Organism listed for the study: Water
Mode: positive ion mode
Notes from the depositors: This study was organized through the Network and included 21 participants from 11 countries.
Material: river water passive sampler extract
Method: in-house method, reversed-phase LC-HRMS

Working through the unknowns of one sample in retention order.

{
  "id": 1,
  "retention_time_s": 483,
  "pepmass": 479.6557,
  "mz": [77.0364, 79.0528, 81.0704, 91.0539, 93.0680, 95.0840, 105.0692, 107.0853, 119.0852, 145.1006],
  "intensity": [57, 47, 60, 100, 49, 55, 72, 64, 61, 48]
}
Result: Low-mass fragments fit 119.0852 C9H11+, 107.0853 C8H11+, 91.0539 C7H7+, 81.0704 C6H9+. Possible markers: 91.0539 (benzyl or tropylium).

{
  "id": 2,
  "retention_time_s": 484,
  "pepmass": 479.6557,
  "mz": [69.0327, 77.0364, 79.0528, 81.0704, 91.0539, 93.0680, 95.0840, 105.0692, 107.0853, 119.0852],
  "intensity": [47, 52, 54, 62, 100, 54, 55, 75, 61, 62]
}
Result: Low-mass fragments fit 119.0852 C9H11+, 107.0853 C8H11+, 91.0539 C7H7+, 81.0704 C6H9+. Possible markers: 91.0539 (benzyl or tropylium).

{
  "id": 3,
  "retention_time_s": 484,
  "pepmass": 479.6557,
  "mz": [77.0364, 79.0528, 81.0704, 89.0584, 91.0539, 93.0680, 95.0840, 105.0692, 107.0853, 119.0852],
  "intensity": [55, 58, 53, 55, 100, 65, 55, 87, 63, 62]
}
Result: Low-mass fragments fit 119.0852 C9H11+, 107.0853 C8H11+, 91.0539 C7H7+, 81.0704 C6H9+. Possible markers: 91.0539 (benzyl or tropylium).

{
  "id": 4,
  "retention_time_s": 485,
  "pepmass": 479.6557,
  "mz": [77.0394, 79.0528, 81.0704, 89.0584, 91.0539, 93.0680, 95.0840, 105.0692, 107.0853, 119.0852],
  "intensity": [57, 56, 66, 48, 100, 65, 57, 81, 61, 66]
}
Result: Low-mass fragments fit 119.0852 C9H11+, 107.0853 C8H11+, 91.0539 C7H7+, 81.0704 C6H9+. Possible markers: 91.0539 (benzyl or tropylium).

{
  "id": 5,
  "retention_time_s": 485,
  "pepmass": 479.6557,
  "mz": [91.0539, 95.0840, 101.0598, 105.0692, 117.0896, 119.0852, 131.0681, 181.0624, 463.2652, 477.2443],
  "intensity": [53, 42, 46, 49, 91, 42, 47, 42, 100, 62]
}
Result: Low-mass fragments fit 119.0852 C9H11+, 101.0598 C5H9O2+, 91.0539 C7H7+. Possible markers: 91.0539 (benzyl or tropylium).

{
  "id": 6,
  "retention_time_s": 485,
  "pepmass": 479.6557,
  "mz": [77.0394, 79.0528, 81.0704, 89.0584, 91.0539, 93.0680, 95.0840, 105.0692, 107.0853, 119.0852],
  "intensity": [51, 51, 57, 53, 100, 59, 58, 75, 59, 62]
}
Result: Low-mass fragments fit 119.0852 C9H11+, 107.0853 C8H11+, 91.0539 C7H7+, 81.0704 C6H9+. Possible markers: 91.0539 (benzyl or tropylium).

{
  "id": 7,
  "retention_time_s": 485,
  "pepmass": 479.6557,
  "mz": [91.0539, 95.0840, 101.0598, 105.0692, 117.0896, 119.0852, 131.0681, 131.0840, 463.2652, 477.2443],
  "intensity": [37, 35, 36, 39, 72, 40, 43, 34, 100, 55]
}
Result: Low-mass fragments fit 119.0852 C9H11+, 101.0598 C5H9O2+, 91.0539 C7H7+. Possible markers: 91.0539 (benzyl or tropylium).

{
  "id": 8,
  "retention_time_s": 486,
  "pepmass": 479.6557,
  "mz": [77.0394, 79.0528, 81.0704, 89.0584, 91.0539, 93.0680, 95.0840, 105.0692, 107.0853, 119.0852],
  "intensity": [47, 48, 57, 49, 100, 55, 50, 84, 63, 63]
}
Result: Low-mass fragments fit 119.0852 C9H11+, 107.0853 C8H11+, 91.0539 C7H7+, 81.0704 C6H9+. Possible markers: 91.0539 (benzyl or tropylium).

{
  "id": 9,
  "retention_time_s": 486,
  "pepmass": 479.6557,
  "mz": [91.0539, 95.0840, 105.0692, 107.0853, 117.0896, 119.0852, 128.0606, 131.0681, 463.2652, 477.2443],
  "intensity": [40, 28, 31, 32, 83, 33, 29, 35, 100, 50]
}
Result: Low-mass fragments fit 119.0852 C9H11+, 107.0853 C8H11+, 91.0539 C7H7+. Possible markers: 91.0539 (benzyl or tropylium).

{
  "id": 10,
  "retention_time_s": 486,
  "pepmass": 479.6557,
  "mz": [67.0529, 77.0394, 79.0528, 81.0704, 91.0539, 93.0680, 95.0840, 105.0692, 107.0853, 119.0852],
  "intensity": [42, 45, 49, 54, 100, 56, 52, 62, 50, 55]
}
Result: Low-mass fragments fit 119.0852 C9H11+, 107.0853 C8H11+, 91.0539 C7H7+, 81.0704 C6H9+. Possible markers: 91.0539 (benzyl or tropylium).

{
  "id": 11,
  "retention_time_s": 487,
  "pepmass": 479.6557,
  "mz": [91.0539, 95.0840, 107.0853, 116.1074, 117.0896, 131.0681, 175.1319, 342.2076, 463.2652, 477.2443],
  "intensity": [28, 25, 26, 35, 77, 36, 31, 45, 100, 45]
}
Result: Low-mass fragments fit 116.1074 C6H14NO+, 107.0853 C8H11+, 91.0539 C7H7+. Possible markers: 91.0539 (benzyl or tropylium).

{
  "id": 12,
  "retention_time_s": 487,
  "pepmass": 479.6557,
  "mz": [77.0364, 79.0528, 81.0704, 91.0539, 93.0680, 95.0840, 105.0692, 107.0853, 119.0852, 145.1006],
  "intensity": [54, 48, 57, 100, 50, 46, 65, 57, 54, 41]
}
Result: Low-mass fragments fit 119.0852 C9H11+, 107.0853 C8H11+, 91.0539 C7H7+, 81.0704 C6H9+. Possible markers: 91.0539 (benzyl or tropylium).

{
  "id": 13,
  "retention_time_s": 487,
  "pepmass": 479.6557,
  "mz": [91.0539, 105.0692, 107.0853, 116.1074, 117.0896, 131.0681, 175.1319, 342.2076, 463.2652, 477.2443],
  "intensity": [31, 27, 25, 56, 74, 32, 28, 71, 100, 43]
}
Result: Low-mass fragments fit 116.1074 C6H14NO+, 107.0853 C8H11+, 91.0539 C7H7+. Possible markers: 91.0539 (benzyl or tropylium).

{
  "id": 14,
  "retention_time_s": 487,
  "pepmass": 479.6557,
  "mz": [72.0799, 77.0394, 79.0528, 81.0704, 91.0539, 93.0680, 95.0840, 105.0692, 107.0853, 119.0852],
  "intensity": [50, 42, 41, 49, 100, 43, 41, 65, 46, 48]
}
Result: Low-mass fragments fit 119.0852 C9H11+, 107.0853 C8H11+, 91.0539 C7H7+, 81.0704 C6H9+. Possible markers: 91.0539 (benzyl or tropylium).

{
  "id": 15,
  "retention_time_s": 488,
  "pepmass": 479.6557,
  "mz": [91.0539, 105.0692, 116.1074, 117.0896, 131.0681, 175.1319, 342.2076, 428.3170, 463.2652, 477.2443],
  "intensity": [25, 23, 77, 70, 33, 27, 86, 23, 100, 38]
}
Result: Low-mass fragments fit 116.1074 C6H14NO+, 91.0539 C7H7+. Possible markers: 91.0539 (benzyl or tropylium).

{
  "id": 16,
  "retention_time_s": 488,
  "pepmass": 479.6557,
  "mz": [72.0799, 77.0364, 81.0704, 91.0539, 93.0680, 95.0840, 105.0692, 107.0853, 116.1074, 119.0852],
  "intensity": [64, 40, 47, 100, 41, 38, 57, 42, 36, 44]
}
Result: Low-mass fragments fit 119.0852 C9H11+, 116.1074 C6H14NO+, 107.0853 C8H11+, 91.0539 C7H7+, 81.0704 C6H9+. Possible markers: 91.0539 (benzyl or tropylium).

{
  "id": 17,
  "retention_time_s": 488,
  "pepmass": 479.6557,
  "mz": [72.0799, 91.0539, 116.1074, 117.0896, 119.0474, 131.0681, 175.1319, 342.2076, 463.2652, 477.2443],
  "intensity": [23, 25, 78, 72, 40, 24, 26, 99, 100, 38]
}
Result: Low-mass fragments fit 116.1074 C6H14NO+, 91.0539 C7H7+. Possible markers: 91.0539 (benzyl or tropylium).

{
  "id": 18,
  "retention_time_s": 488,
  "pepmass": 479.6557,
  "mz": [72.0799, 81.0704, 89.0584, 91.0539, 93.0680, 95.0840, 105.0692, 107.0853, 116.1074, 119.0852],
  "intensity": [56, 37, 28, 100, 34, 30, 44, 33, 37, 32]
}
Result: Low-mass fragments fit 119.0852 C9H11+, 116.1074 C6H14NO+, 107.0853 C8H11+, 91.0539 C7H7+, 81.0704 C6H9+. Possible markers: 91.0539 (benzyl or tropylium).

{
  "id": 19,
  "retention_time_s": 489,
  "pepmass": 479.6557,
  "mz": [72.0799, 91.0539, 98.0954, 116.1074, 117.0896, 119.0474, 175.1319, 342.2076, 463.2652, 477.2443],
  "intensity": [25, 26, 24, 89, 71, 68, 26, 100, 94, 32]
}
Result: Low-mass fragments fit 116.1074 C6H14NO+, 91.0539 C7H7+. Possible markers: 91.0539 (benzyl or tropylium).

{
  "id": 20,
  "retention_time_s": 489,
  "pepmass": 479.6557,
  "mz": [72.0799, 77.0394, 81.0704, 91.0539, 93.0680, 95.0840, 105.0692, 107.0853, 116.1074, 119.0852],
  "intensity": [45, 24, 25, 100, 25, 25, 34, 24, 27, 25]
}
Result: Low-mass fragments fit 119.0852 C9H11+, 116.1074 C6H14NO+, 107.0853 C8H11+, 91.0539 C7H7+, 81.0704 C6H9+. Possible markers: 91.0539 (benzyl or tropylium).

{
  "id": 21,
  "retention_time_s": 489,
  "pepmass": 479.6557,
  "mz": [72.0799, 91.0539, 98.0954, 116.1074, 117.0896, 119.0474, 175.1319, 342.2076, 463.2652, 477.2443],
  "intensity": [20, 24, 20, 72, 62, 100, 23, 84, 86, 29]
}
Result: Low-mass fragments fit 116.1074 C6H14NO+, 91.0539 C7H7+. Possible markers: 91.0539 (benzyl or tropylium).

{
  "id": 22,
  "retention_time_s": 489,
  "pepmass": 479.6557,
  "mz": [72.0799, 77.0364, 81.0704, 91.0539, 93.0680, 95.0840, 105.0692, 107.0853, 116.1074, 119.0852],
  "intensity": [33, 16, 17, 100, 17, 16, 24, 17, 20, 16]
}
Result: Low-mass fragments fit 119.0852 C9H11+, 116.1074 C6H14NO+, 107.0853 C8H11+, 91.0539 C7H7+, 81.0704 C6H9+. Possible markers: 91.0539 (benzyl or tropylium).

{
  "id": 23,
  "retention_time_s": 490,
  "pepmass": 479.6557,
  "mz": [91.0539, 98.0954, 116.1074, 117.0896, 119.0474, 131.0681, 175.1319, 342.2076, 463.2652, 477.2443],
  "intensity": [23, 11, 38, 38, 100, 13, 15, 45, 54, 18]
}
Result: Low-mass fragments fit 116.1074 C6H14NO+, 91.0539 C7H7+. Possible markers: 91.0539 (benzyl or tropylium).

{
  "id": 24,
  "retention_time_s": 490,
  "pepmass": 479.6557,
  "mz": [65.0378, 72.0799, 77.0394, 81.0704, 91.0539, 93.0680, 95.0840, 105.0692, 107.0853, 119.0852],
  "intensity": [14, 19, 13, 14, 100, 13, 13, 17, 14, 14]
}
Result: Low-mass fragments fit 119.0852 C9H11+, 107.0853 C8H11+, 91.0539 C7H7+, 81.0704 C6H9+. Possible markers: 91.0539 (benzyl or tropylium).

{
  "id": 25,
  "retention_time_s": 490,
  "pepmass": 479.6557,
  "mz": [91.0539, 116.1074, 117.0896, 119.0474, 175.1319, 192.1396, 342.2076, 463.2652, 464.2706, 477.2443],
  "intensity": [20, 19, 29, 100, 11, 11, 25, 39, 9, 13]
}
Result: Low-mass fragments fit 116.1074 C6H14NO+, 91.0539 C7H7+. Possible markers: 91.0539 (benzyl or tropylium).

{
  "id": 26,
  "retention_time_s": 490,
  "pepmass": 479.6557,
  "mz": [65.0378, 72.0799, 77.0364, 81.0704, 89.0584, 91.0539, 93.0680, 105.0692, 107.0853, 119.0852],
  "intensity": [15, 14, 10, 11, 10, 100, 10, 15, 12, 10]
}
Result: Low-mass fragments fit 119.0852 C9H11+, 107.0853 C8H11+, 91.0539 C7H7+, 81.0704 C6H9+. Possible markers: 91.0539 (benzyl or tropylium).

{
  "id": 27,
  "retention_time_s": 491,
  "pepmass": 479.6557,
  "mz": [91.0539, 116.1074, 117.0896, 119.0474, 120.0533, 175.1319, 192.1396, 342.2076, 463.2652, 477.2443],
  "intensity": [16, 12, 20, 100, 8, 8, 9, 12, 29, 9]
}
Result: Low-mass fragments fit 116.1074 C6H14NO+, 91.0539 C7H7+. Possible markers: 91.0539 (benzyl or tropylium).

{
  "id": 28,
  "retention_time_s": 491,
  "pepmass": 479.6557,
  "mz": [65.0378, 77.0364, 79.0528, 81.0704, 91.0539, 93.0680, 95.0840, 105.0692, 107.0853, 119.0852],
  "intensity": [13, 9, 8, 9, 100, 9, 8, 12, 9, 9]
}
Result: Low-mass fragments fit 119.0852 C9H11+, 107.0853 C8H11+, 91.0539 C7H7+, 81.0704 C6H9+. Possible markers: 91.0539 (benzyl or tropylium).

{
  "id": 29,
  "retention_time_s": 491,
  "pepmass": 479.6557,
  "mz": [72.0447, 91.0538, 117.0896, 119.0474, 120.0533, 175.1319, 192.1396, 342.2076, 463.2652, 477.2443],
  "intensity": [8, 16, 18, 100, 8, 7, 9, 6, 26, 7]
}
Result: Low-mass fragments fit 91.0538 C7H7+, 72.0447 C3H6NO+. Possible markers: 91.0538 (benzyl or tropylium).

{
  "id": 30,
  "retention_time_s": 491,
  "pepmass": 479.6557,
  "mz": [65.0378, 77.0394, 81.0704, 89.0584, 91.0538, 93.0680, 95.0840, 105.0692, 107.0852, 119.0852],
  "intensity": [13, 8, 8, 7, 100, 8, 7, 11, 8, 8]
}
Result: Low-mass fragments fit 119.0852 C9H11+, 107.0852 C8H11+, 91.0538 C7H7+, 81.0704 C6H9+. Possible markers: 91.0538 (benzyl or tropylium).

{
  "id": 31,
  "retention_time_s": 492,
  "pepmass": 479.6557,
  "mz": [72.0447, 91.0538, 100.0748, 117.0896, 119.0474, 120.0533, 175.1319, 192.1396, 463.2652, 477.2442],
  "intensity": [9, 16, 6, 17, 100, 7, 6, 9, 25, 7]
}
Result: Low-mass fragments fit 91.0538 C7H7+, 72.0447 C3H6NO+. Possible markers: 91.0538 (benzyl or tropylium).

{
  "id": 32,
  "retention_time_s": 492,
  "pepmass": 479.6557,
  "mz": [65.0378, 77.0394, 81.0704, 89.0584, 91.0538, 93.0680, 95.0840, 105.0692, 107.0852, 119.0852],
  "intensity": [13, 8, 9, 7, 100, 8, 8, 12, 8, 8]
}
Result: Low-mass fragments fit 119.0852 C9H11+, 107.0852 C8H11+, 91.0538 C7H7+, 81.0704 C6H9+. Possible markers: 91.0538 (benzyl or tropylium).

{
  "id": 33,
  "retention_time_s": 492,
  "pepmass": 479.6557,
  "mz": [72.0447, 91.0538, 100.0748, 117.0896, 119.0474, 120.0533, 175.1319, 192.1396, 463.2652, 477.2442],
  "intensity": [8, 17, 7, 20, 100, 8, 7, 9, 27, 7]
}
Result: Low-mass fragments fit 91.0538 C7H7+, 72.0447 C3H6NO+. Possible markers: 91.0538 (benzyl or tropylium).

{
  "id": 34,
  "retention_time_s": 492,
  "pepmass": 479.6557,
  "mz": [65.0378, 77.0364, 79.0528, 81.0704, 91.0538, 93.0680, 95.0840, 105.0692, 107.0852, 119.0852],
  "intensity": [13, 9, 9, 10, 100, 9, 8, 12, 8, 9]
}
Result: Low-mass fragments fit 119.0852 C9H11+, 107.0852 C8H11+, 91.0538 C7H7+, 81.0704 C6H9+. Possible markers: 91.0538 (benzyl or tropylium).
